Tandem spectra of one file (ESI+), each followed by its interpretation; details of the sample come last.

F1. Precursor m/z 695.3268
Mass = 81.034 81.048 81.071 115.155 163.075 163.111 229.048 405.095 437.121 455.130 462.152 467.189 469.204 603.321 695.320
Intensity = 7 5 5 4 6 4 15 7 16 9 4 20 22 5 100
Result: By mass alone: 81.071 C6H9+, 81.034 C5H5O+. It comes off at 4.4 min.

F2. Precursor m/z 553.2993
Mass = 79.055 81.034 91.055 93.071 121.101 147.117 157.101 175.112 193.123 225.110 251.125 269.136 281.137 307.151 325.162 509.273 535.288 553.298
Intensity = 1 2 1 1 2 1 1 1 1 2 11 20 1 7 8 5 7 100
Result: Ion formula probably C27H46NaO10+. It comes off at 4.3 min.
Peak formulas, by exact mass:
  79.055 C6H7+
  81.034 C5H5O+
  91.055 C7H7+
  93.071 C7H9+
  121.101 C9H13+
  147.117 C11H15+
  157.101 C12H13+
  175.112 C12H15O+
  193.123 C12H17O2+
  225.110 C10H18NaO4+
  251.125 C12H20NaO4+
  269.136 C12H22NaO5+
  281.137 C13H22NaO5+
  307.151 C15H24NaO5+
  325.162 C15H26NaO6+
  509.273 C25H42NaO9+ loss of C2H4O
  535.288 C27H44NaO9+ loss of H2O
  553.298 C27H46NaO10+ precursor

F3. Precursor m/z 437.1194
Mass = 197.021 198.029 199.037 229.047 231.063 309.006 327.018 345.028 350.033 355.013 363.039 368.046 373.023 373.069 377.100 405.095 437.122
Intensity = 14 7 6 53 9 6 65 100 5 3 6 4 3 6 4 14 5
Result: Ion formula probably C22H22NaO8+. A better scan would help confirm this. Much of the strong signal is not assigned to this ion. It comes off at 4.4 min.

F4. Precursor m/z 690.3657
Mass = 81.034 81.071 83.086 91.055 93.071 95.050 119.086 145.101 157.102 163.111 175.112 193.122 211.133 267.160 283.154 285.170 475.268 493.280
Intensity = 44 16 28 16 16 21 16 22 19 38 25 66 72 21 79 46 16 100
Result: By mass alone: 157.102 C12H13+, 145.101 C11H13+, 119.086 C9H11+, 95.050 C6H7O+, 93.071 C7H9+, 91.055 C7H7+, 83.086 C6H11+, 81.034 C5H5O+. Often a marker: 91.055 (benzyl or tropylium); isomers are possible. It comes off at 4.4 min.

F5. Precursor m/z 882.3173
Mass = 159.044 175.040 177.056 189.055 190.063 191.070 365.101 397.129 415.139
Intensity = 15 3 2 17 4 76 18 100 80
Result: Ion formula probably C44H52NO18+. This ion alone may not settle the call. It comes off at 4.3 min.
Peak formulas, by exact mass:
  159.044 C10H7O2+
  189.055 C11H9O3+
  191.070 C11H11O3+
  397.129 C22H21O7+
  415.139 C22H23O8+

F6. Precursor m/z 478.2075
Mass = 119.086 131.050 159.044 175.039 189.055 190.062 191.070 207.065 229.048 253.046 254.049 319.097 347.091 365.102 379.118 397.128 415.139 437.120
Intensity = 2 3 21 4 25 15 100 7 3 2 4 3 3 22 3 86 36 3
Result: Likely formula C24H28O9 ([M+NH4]+, ion C24H32NO9+). It comes off at 4.3 min.
Peak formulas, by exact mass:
  159.044 C10H7O2+
  189.055 C11H9O3+
  190.062 C11H10O3+•
  191.070 C11H11O3+
  207.065 C11H11O4+
  365.102 C21H17O6+
  397.128 C22H21O7+ loss of C2H11NO2
  415.139 C22H23O8+ loss of C2H9NO

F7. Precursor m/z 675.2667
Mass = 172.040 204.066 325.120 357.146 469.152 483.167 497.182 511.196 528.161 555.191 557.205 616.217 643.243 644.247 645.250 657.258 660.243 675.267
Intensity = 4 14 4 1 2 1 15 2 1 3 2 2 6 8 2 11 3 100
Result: Ion formula probably C35H39N4O10+. Likely class: Tetrapyrroles and derivatives. A better scan would help confirm this. It comes off at 4.4 min.
Peak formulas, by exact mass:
  172.040 C10H6NO2+
  204.066 C11H10NO3+
  357.146 C19H21N2O5+
  469.152 C26H21N4O5+
  528.161 C25H26N3O10+
  555.191 C32H29NO8+•
  557.205 C30H29N4O7+
  643.243 C34H35N4O9+ loss of CH4O
  644.247 C34H36N4O9+•
  657.258 C35H37N4O9+ loss of H2O
  660.243 C34H36N4O10+•
  675.267 C35H39N4O10+ precursor

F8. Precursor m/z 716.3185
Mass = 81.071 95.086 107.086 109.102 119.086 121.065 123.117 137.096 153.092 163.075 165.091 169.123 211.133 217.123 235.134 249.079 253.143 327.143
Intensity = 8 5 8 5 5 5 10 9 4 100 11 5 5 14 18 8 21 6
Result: By mass alone: 169.123 C10H17O2+, 137.096 C9H13O+, 123.117 C9H15+, 121.065 C8H9O+, 109.102 C8H13+, 107.086 C8H11+, 95.086 C7H11+. It comes off at 4.4 min.

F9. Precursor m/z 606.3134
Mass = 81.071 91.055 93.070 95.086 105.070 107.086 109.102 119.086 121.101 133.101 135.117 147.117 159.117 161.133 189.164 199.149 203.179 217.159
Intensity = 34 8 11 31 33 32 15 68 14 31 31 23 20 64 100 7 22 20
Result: Ion formula probably C28H48NO13+. It comes off at 4.4 min.
Peak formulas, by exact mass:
  81.071 C6H9+
  91.055 C7H7+
  93.070 C7H9+
  95.086 C7H11+
  105.070 C8H9+
  107.086 C8H11+
  109.102 C8H13+
  119.086 C9H11+
  121.101 C9H13+
  133.101 C10H13+
  135.117 C10H15+
  147.117 C11H15+
  159.117 C12H15+
  161.133 C12H17+
  189.164 C14H21+
  199.149 C15H19+
  203.179 C15H23+
  217.159 C15H21O+

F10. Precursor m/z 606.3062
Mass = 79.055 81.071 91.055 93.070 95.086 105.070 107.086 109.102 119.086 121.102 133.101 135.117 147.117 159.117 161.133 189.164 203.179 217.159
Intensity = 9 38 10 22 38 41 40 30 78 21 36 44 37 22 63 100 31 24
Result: Candidate ion formulas, none certain: C35H44NO8+ (89% of fragment height). If C35H44NO8+: peaks explained: 217.159 C15H21O+, 203.179 C15H23+, 189.164 C14H21+, 161.133 C12H17+, 159.117 C12H15+, 147.117 C11H15+, 135.117 C10H15+, 133.101 C10H13+, 121.102 C9H13+, 119.086 C9H11+, 109.102 C8H13+, 107.086 C8H11+, 105.070 C8H9+, 95.086 C7H11+, 93.070 C7H9+, 91.055 C7H7+, 81.071 C6H9+, 79.055 C6H7+. It comes off at 4.4 min.

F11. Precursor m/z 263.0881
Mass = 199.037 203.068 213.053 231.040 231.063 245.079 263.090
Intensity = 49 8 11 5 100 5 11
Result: Neutral losses: CH4O to 231.063. Candidate ion formulas, none certain: C10H19N2O2S2+ (69% of fragment height). It comes off at 4.4 min.

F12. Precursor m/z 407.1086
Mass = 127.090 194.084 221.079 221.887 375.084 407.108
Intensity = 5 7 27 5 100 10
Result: Ion formula probably C21H20NaO7+. This ion alone may not settle the call. It comes off at 4.5 min.
Peak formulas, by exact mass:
  221.079 C10H14NaO4+
  375.084 C20H16NaO6+ loss of CH4O
  407.108 C21H20NaO7+ precursor

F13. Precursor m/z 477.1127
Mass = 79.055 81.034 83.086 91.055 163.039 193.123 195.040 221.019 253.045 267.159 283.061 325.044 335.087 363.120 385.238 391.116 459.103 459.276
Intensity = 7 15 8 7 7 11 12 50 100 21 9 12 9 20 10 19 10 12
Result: By mass alone: 91.055 C7H7+, 83.086 C6H11+, 81.034 C5H5O+, 79.055 C6H7+. It comes off at 4.3 min.

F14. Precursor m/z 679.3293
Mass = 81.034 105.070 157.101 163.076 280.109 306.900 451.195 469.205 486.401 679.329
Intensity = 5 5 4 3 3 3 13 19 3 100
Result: Likely formula C33H52O13 ([M+Na]+, ion C33H52NaO13+). This ion alone may not settle the call. It comes off at 4.6 min.
Peak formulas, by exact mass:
  81.034 C5H5O+
  105.070 C8H9+
  157.101 C12H13+
  163.076 C10H11O2+
  280.109 C18H16O3+•
  451.195 C21H32NaO9+
  469.205 C21H34NaO10+
  679.329 C33H52NaO13+ precursor

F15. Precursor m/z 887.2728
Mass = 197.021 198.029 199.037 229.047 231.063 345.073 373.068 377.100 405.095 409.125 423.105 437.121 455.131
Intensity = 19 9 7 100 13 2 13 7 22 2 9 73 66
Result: Ion formula probably C44H48NaO18+. It comes off at 4.3 min.
Peak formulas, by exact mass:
  197.021 C10H6NaO3+
  199.037 C10H8NaO3+
  229.047 C11H10NaO4+
  231.063 C11H12NaO4+
  373.068 C20H14NaO6+
  377.100 C20H18NaO6+
  405.095 C21H18NaO7+
  423.105 C21H20NaO8+
  437.121 C22H22NaO8+
  455.131 C22H24NaO9+

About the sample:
Organism: Stachytarpheta cayennensis
Instrument: Q Exactive
Run details: extract: methanol-water (4:1); material: plant; method: C18 reverse phase, positive mode, Q Exactive; latitude and longitude as deposited: 21.63 N, 158.05 W
Project: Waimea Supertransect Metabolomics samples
